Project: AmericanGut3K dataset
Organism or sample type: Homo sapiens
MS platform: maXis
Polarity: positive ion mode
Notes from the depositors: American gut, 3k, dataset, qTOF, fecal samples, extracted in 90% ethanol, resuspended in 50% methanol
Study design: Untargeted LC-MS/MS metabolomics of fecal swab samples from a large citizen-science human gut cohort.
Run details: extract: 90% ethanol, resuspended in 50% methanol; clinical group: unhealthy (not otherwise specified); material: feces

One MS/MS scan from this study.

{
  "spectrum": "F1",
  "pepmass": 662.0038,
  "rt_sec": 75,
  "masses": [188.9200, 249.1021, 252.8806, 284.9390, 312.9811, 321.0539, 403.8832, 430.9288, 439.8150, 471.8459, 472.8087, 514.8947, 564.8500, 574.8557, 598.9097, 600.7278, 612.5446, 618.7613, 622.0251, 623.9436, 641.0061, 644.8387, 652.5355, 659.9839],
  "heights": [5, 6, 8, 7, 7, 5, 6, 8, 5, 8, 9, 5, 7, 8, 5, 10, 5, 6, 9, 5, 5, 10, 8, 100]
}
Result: Likely inorganic or metal-containing ion.
